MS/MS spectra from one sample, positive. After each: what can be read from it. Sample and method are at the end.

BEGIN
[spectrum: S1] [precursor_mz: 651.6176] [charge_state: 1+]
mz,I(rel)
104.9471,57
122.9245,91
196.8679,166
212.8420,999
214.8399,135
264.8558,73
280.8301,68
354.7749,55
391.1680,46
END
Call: Reads as inorganic or metal-containing ion. Confidence 0.80. RT 96 s.

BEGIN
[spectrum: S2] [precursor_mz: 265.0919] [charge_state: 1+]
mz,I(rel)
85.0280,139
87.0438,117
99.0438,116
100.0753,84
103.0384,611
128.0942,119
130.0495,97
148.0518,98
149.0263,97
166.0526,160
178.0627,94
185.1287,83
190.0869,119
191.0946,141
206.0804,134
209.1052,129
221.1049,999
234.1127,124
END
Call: Neutral losses: C6H10O5 to 103.0384, C6H12O6 to 85.0280. By mass alone: 130.0495 C5H8NO3+, 103.0384 C4H7O3+, 100.0753 C5H10NO+, 99.0438 C5H7O2+, 87.0438 C4H7O2+, 85.0280 C4H5O2+. RT 109 s.

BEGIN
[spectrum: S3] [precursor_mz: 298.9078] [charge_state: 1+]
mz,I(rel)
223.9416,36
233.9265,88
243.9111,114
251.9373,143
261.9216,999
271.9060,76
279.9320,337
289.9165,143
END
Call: Reads as inorganic or metal-containing ion. Confidence 0.65. RT 91 s.

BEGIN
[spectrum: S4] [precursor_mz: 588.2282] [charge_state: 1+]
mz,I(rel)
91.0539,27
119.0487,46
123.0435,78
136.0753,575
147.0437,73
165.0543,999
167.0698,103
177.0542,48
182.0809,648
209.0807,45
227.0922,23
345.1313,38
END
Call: Ion formula probably C26H38NO14+. Another ion of the same compound would help confirm this. Confidence 0.74. RT 112 s.
Peak formulas, by exact mass: 119.0487 C8H7O+; 123.0435 C7H7O2+; 136.0753 C8H10NO+; 147.0437 C9H7O2+; 165.0543 C9H9O3+; 167.0698 C9H11O3+; 177.0542 C10H9O3+; 182.0809 C9H12NO3+; 209.0807 C11H13O4+

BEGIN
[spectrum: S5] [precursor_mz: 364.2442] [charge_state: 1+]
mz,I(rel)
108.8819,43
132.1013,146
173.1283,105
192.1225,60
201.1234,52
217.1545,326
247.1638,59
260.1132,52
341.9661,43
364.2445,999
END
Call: Ranked ion formulas (unconfirmed): C16H34N3O6+, score 0.73. The first would be C16H33N3O6 as [M+H]+. Under C16H34N3O6+: main product ions: 247.1638 C11H23N2O4+, 217.1545 C10H21N2O3+, 201.1234 C9H17N2O3+, 192.1225 C8H18NO4+, 173.1283 C8H17N2O2+, 132.1013 C6H14NO2+. RT 93 s.

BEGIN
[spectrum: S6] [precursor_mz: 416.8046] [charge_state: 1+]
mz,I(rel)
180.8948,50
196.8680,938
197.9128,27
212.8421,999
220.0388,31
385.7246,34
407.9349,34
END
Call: Reads as inorganic or metal-containing ion. Confidence 0.65. RT 96 s.

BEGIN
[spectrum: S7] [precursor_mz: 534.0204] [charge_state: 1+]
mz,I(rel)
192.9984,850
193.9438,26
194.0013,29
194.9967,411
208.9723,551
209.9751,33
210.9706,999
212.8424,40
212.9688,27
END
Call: Reads as inorganic or metal-containing ion. Confidence 0.80. RT 99 s.

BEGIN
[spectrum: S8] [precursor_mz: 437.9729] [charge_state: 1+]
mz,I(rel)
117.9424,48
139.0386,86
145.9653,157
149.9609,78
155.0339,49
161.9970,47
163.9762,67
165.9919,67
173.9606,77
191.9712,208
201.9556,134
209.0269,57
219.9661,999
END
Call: Reads as inorganic or metal-containing ion. Confidence 0.80. RT 113 s.

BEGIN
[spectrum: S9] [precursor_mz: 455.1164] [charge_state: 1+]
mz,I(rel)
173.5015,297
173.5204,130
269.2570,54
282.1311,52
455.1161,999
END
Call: Ion formula probably C18H24NaO12+. A better scan would help confirm this. RT 98 s.

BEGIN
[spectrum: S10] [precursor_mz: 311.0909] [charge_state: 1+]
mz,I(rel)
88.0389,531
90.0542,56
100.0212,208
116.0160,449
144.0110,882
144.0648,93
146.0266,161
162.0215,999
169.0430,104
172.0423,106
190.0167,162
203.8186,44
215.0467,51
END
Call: Ranked ion formulas (unconfirmed): C10H19N2O7S+, score 0.82. The first would be C10H18N2O7S as [M+H]+. Under C10H19N2O7S+: fragment formulas: 190.0167 C6H8NO4S+, 172.0423 C7H10NO2S+, 169.0430 C7H9N2OS+, 162.0215 C5H8NO3S+, 146.0266 C5H8NO2S+, 144.0648 C6H10NO3+, 144.0110 C5H6NO2S+, 116.0160 C4H6NOS+, 100.0212 C4H6NS+, 90.0542 C3H8NO2+, 88.0389 C3H6NO2+. RT 109 s.

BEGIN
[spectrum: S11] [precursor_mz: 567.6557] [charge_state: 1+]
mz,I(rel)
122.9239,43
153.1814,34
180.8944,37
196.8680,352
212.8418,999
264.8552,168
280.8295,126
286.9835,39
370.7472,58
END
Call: Reads as inorganic or metal-containing ion. Confidence 0.80. RT 97 s.

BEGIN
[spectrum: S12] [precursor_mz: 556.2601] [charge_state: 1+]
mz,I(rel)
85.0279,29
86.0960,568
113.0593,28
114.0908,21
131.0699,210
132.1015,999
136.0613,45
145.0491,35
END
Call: Ion formula probably C23H42NO14+. Confidence 0.81. RT 112 s.
Peak formulas, by exact mass: 86.0960 C5H12N+; 131.0699 C6H11O3+; 132.1015 C6H14NO2+

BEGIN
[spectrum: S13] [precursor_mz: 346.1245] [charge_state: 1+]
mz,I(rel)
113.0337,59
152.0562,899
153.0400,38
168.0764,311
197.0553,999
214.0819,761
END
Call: [M+H]+ of C13H19N3O8; best candidate, uncertain: 3-(3-amino-3-carboxypropyl)uridine, NC(CCn1c(=O)ccn(C2OC(CO)C(O)C2O)c1=O)C(=O)O. Confidence 0.69. RT 109 s.
Possible structures for C13H19N3O8 [M+H]+ (probability): 3-(3-amino-3-carboxypropyl)uridine, NC(CCn1c(=O)ccn(C2OC(CO)C(O)C2O)c1=O)C(=O)O 0.69; other 0.31
Peak formulas, by exact mass: 113.0337 C4H5N2O2+; 168.0764 C7H10N3O2+; 197.0553 C8H9N2O4+; 214.0819 C8H12N3O4+

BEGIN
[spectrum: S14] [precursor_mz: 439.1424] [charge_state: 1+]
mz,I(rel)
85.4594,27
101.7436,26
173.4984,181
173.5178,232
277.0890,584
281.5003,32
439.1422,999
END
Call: Ion formula probably C15H28NaO13+. A better scan would help confirm this. Confidence 0.82. RT 98 s.
Possible structures for C15H28O13 [M+Na]+ (probability): OCC(O)COC1OC(CO)C(OC2OC(CO)C(O)C(O)C2O)C(O)C1O 0.10; OCC(O)COC1OC(C(O)CO)C(O)C1OC1OC(CO)C(O)C(O)C1O 0.05; 2-(D-glucopyranosyloxy)-3-hydroxypropyl D-galactopyranoside, OCC(COC1OC(CO)C(O)C(O)C1O)OC1OC(CO)C(O)C(O)C1O 0.04; OCC(O)COC1OC(COC2OC(CO)C(O)C(O)C2O)C(O)C(O)C1O 0.03; other 0.78
Peak formulas, by exact mass: 277.0890 C9H18NaO8+; 439.1422 C15H28NaO13+ precursor

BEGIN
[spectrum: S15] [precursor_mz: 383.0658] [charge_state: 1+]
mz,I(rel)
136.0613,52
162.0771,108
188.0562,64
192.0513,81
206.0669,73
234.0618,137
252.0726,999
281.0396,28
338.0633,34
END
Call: By mass alone: 162.0771 C7H8N5+, 136.0613 C5H6N5+. RT 113 s.

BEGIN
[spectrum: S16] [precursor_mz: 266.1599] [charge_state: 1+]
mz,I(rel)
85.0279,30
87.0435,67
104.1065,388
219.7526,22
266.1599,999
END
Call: [M]+ of C11H24NO6; a weak lead is C[N+](C)(C)CCOC1OC(CO)C(O)C(O)C1O or something close to it. Likely class: Organooxygen compounds. Confidence 0.52. RT 100 s.
Possible structures for C11H24NO6 [M]+ (probability): C[N+](C)(C)CCOC1OC(CO)C(O)C(O)C1O 0.52; C[N+](C)(C)CCOCC1OC(O)C(O)C(O)C1O 0.07; other 0.41
Peak formulas, by exact mass: 85.0279 C4H5O2+; 87.0435 C4H7O2+; 104.1065 C5H14NO+; 266.1599 C11H24NO6+ precursor

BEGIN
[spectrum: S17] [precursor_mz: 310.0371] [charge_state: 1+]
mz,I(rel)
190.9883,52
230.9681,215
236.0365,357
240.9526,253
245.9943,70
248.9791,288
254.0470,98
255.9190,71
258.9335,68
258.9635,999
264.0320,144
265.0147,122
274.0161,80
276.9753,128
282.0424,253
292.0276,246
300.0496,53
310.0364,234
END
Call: Reads as inorganic or metal-containing ion. Confidence 0.80. RT 92 s.

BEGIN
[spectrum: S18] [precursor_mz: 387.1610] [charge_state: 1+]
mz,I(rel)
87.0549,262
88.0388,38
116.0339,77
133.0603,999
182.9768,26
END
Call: Ranked ion formulas (unconfirmed): C13H27N2O11+, score 0.78. Under C13H27N2O11+: main product ions: 133.0603 C4H9N2O3+, 116.0339 C4H6NO3+, 87.0549 C3H7N2O+. RT 103 s.

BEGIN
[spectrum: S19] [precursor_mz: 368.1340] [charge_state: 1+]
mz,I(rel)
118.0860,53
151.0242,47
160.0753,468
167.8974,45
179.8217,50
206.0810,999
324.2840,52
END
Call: Ion formula probably C17H22NO8+. Confidence 0.89. RT 109 s.
Possible structures for C17H21NO8 [M+H]+ (probability): COc1cc(OC)c2c(OC3OC(CO)C(O)C(O)C3O)ccnc2c1 0.14; other 0.86
Peak formulas, by exact mass: 118.0860 C5H12NO2+; 151.0242 C4H7O6+; 160.0753 C10H10NO+; 206.0810 C11H12NO3+

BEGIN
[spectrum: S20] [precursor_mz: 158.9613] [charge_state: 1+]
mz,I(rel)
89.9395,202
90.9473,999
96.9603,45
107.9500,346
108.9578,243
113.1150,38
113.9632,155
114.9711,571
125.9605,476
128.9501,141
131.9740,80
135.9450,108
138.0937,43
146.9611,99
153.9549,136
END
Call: Reads as inorganic or metal-containing ion. Confidence 0.80. RT 16 s.

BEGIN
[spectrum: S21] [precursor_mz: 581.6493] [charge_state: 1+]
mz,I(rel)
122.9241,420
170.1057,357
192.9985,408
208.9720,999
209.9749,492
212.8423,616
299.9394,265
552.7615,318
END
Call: Reads as inorganic or metal-containing ion. Confidence 0.65. RT 98 s.

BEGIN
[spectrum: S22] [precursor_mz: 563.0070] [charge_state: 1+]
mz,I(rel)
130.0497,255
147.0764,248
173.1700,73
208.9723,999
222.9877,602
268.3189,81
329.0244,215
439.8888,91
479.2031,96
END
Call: By mass alone: 147.0764 C5H11N2O3+, 130.0497 C5H8NO3+. RT 101 s.

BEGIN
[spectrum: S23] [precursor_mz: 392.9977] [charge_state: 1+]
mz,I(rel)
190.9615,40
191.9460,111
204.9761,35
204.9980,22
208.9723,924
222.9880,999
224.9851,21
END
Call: Reads as inorganic or metal-containing ion. Confidence 0.80. RT 99 s.

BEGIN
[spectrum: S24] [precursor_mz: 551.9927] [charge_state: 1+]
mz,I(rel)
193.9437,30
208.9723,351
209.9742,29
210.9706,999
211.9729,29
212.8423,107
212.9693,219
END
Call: Reads as inorganic or metal-containing ion. Confidence 0.80. RT 100 s.

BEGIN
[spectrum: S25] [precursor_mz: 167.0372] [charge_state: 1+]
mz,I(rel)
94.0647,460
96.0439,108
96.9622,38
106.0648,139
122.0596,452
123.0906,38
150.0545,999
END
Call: By mass alone: 106.0648 C7H8N+. RT 108 s.

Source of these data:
Sample origin: Sorghum bicolor
Instrument: Orbitrap Fusion
Strain: accession PI56
Material: root
Method: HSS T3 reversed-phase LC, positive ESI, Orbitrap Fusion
Data set: Sorghum Root Metabolomics
MassIVE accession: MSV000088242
